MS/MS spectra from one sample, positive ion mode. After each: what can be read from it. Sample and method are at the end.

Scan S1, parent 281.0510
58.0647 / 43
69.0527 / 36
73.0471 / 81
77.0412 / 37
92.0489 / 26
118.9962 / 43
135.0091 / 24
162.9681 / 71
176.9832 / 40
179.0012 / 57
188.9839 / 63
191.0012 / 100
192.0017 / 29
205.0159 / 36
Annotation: Reads as siloxane background ion. This scan alone may not settle the call. Confidence 0.93. Eluted at 1230 s.

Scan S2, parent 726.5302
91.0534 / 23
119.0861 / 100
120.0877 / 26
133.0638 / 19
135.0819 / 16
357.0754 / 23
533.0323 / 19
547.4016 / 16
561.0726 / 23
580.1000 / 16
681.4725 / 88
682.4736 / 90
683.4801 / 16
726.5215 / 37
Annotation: Mass differences fit C2H7N to 681.4725. By mass alone: 119.0861 C9H11+, 91.0534 C7H7+. Eluted at 1230 s.

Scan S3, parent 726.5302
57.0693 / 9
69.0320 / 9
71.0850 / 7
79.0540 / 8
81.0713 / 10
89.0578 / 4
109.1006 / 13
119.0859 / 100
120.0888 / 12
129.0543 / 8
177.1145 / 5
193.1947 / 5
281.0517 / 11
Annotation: By mass alone: 119.0859 C9H11+, 109.1006 C8H13+, 79.0540 C6H7+, 71.0850 C5H11+, 57.0693 C4H9+. Eluted at 1231 s.

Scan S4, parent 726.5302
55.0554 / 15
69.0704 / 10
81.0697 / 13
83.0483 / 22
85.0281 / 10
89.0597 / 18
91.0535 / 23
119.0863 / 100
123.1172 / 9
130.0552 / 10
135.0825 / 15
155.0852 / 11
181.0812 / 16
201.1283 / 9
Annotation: By mass alone: 155.0852 C12H11+, 123.1172 C9H15+, 119.0863 C9H11+, 91.0535 C7H7+, 89.0597 C4H9O2+, 85.0281 C4H5O2+, 81.0697 C6H9+, 69.0704 C5H9+. Eluted at 1231 s.

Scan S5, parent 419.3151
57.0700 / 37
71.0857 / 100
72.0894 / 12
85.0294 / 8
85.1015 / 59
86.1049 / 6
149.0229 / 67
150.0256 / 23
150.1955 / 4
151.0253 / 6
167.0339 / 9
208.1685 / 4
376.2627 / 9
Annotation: Tentative formulas, best first: C26H43O4+, score 0.79. The first would be C26H42O4 as [M+H]+. Under C26H43O4+: main product ions: 167.0339 C8H7O4+, 149.0229 C8H5O3+, 85.1015 C6H13+, 71.0857 C5H11+, 57.0700 C4H9+. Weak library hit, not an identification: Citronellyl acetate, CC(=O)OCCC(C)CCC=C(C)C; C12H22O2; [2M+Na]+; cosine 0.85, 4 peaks. Eluted at 1232 s.

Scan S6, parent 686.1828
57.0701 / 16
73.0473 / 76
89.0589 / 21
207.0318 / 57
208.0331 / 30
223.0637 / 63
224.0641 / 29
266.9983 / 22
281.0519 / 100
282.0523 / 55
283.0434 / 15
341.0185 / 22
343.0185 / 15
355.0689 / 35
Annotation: By mass alone: 89.0589 C4H9O2+, 57.0701 C4H9+. Eluted at 1232 s.

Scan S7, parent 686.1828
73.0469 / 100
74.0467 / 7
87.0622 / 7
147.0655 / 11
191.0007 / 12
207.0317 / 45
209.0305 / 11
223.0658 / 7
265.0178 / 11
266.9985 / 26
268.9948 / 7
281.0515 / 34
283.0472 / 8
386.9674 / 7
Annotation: Reads as siloxane background ion. Confidence 0.95. Eluted at 1232 s.

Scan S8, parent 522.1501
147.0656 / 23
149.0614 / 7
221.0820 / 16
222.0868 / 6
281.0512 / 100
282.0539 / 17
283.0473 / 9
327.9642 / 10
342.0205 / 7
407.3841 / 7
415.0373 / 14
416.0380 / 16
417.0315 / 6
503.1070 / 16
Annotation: Reads as siloxane background ion. Confidence 0.95. Eluted at 1234 s.

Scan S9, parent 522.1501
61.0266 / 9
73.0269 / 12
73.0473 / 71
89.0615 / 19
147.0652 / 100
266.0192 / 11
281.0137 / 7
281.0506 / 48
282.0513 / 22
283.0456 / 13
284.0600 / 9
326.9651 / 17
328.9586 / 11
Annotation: Reads as siloxane background ion. Confidence 0.95. Eluted at 1234 s.

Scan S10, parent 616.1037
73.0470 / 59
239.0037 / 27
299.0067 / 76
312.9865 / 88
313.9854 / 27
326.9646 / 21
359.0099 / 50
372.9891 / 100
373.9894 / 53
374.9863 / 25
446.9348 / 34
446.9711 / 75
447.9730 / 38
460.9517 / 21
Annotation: Unassigned. Eluted at 1235 s.

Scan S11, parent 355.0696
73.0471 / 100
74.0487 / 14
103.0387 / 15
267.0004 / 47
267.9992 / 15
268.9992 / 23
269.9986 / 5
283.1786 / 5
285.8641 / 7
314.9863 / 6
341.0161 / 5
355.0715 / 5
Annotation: Reads as siloxane background ion. Confidence 0.95. Eluted at 1236 s.

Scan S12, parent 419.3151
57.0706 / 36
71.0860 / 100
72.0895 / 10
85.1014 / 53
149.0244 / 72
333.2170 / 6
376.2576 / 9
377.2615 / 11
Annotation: Ion C26H43O4+, likely [M+H]+ of C26H42O4; structure open. This scan alone may not settle the call. Confidence 0.91. Eluted at 1236 s.
Candidates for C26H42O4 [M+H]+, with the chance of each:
- 13% Diisononyl phthalate, CC(C)CCCCCCOC(=O)c1ccccc1C(=O)OCCCCCCC(C)C
- 9% Octyl decyl phthalate, CCCCCCCCCCOC(=O)c1ccccc1C(=O)OCCCCCCCC
- 4% Dinonyl phthalate, CCCCCCCCCOC(=O)c1ccccc1C(=O)OCCCCCCCCC
- 3% 1-O-heptyl 2-O-undecyl benzene-1,2-dicarboxylate, CCCCCCCCCCCOC(=O)c1ccccc1C(=O)OCCCCCCC
- 71% not listed
Assigned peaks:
- 57.0706 C4H9+
- 71.0860 C5H11+
- 85.1014 C6H13+

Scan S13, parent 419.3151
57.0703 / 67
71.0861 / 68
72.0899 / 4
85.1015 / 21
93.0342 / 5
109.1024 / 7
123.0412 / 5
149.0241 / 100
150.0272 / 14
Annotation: Tentative formulas, best first: C26H43O4+, score 0.81. The first would be C26H42O4 as [M+H]+. Under C26H43O4+: main product ions: 149.0241 C8H5O3+, 93.0342 C6H5O+, 85.1015 C6H13+, 71.0861 C5H11+, 57.0703 C4H9+. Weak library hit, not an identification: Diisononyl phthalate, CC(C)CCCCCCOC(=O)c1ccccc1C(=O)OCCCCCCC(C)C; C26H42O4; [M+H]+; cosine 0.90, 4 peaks. Eluted at 1236 s.

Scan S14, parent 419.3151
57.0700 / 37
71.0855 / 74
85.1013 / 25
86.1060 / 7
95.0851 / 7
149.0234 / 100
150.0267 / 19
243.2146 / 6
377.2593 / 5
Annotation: Tentative formulas, best first: C26H43O4+, score 0.73. The first would be C26H42O4 as [M+H]+. Under C26H43O4+: fragment formulas: 149.0234 C8H5O3+, 95.0851 C7H11+, 85.1013 C6H13+, 71.0855 C5H11+, 57.0700 C4H9+. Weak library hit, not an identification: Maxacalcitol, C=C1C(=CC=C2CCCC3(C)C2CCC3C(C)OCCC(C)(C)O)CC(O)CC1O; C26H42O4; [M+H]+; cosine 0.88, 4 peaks. Eluted at 1238 s.

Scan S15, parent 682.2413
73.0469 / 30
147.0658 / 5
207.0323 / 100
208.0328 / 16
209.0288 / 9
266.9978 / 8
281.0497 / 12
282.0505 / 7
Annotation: Reads as siloxane background ion. Confidence 0.95. Eluted at 1239 s.

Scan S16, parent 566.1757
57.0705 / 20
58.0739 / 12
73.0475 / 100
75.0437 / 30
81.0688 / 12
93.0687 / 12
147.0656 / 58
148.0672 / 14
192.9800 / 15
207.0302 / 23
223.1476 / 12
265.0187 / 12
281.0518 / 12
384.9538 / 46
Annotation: By mass alone: 75.0437 C3H7O2+, 57.0705 C4H9+. Eluted at 1239 s.

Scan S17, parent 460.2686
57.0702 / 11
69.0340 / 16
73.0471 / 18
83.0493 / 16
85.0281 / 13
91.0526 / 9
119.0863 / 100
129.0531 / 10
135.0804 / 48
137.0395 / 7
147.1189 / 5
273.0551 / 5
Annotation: Best ion formula, uncertain: C26H38NO6+. This scan alone may not settle the call. Confidence 0.69. Eluted at 1241 s.
Assigned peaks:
- 57.0702 C4H9+
- 69.0340 C4H5O+
- 83.0493 C5H7O+
- 85.0281 C4H5O2+
- 119.0863 C9H11+
- 135.0804 C9H11O+

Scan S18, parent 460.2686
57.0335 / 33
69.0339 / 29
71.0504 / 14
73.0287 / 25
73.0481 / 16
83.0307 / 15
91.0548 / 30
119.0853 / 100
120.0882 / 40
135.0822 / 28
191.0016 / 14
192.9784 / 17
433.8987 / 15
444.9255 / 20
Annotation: Best ion formula, uncertain: C26H38NO6+. This scan alone may not settle the call. Confidence 0.69. Eluted at 1241 s.
Assigned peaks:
- 57.0335 C3H5O+
- 69.0339 C4H5O+
- 73.0287 C3H5O2+
- 91.0548 C7H7+
- 119.0853 C9H11+

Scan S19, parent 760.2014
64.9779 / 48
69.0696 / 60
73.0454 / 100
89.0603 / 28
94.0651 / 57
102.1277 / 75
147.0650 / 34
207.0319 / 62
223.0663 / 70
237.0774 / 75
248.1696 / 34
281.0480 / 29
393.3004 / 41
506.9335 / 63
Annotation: By mass alone: 102.1277 C6H16N+, 94.0651 C6H8N+, 89.0603 C4H9O2+, 69.0696 C5H9+. Eluted at 1243 s.

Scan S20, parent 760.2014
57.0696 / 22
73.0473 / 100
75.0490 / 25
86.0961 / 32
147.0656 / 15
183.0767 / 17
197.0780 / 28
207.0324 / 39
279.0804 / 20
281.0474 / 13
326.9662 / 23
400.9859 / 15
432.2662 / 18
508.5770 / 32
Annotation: By mass alone: 86.0961 C5H12N+, 57.0696 C4H9+. Eluted at 1245 s.

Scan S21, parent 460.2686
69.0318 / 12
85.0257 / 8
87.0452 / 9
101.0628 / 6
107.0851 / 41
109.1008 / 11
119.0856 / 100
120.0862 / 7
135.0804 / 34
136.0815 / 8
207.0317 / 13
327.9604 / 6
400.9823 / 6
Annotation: Best ion formula, uncertain: C26H38NO6+. This scan alone may not settle the call. Confidence 0.70. Eluted at 1246 s.
Assigned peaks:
- 107.0851 C8H11+
- 109.1008 C8H13+
- 119.0856 C9H11+
- 135.0804 C9H11O+

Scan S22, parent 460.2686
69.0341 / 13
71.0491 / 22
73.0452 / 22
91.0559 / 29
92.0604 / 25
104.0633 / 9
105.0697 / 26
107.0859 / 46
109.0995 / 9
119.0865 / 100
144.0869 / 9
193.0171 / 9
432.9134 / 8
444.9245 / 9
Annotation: Best ion formula, uncertain: C26H38NO6+. This scan alone may not settle the call. Eluted at 1246 s.

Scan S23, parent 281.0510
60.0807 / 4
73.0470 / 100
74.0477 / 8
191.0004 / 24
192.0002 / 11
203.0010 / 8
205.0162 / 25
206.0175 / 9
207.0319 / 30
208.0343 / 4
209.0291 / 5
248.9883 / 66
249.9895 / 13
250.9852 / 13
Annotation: Reads as siloxane background ion. Confidence 0.95. Eluted at 1257 s.

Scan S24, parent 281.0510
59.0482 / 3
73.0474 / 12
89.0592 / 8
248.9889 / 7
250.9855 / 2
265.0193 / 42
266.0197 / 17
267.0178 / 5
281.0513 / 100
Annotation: Reads as siloxane background ion. This scan alone may not settle the call. Confidence 0.93. Eluted at 1259 s.

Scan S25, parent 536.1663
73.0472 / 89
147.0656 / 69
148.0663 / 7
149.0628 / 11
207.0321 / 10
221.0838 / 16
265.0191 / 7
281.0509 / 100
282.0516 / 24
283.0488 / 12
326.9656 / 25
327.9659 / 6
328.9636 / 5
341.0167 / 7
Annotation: Reads as siloxane background ion. Confidence 0.95. Eluted at 1266 s.

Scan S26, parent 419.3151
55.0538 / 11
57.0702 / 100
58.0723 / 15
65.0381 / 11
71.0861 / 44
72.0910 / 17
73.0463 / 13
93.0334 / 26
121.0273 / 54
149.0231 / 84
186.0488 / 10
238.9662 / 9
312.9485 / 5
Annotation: Ion C26H43O4+, likely [M+H]+ of C26H42O4; structure open. This scan alone may not settle the call. Confidence 0.79. Eluted at 1267 s.
Candidates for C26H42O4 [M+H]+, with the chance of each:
- 10% Diisononyl phthalate, CC(C)CCCCCCOC(=O)c1ccccc1C(=O)OCCCCCCC(C)C
- 5% Octyl decyl phthalate, CCCCCCCCCCOC(=O)c1ccccc1C(=O)OCCCCCCCC
- 4% CC(C)CCCCCCCCOC(=O)c1ccccc1C(=O)OCCCCC(C)C
- 4% Dinonyl phthalate, CCCCCCCCCOC(=O)c1ccccc1C(=O)OCCCCCCCCC
- 3% CC(C)CCCCCCCOC(=O)c1ccccc1C(=O)OCCCCCC(C)C
- 74% not listed
Assigned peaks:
- 55.0538 C4H7+
- 57.0702 C4H9+
- 65.0381 C5H5+
- 71.0861 C5H11+
- 93.0334 C6H5O+
- 121.0273 C7H5O2+
- 149.0231 C8H5O3+

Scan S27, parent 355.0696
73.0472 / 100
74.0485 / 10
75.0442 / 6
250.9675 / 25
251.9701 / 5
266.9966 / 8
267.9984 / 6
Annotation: Reads as siloxane background ion. Confidence 0.95. Eluted at 1267 s.

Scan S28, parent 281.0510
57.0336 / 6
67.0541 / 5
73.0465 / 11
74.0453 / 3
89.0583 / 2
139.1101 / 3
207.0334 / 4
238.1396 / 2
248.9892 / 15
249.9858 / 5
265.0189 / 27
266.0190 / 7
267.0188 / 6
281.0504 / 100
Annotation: Reads as siloxane background ion. This scan alone may not settle the call. Confidence 0.93. Eluted at 1267 s.

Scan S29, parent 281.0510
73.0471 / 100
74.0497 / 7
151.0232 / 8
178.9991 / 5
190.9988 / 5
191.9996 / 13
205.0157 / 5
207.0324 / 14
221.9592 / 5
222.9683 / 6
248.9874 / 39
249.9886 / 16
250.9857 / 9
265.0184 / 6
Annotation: Reads as siloxane background ion. Confidence 0.95. Eluted at 1267 s.

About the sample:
Mass spectrometer: 6545 Q-TOF LC/MS
Study design: Prefractions and HPLC fractions from four Tolypocladium fungal species were analysed by LC-MS and molecular networking to find peptaibols and related peptides such as tolypocladamide. The runs include methanol blanks and successive fractionation steps of T. inflatum.
Run details: run type: blank
Dataset: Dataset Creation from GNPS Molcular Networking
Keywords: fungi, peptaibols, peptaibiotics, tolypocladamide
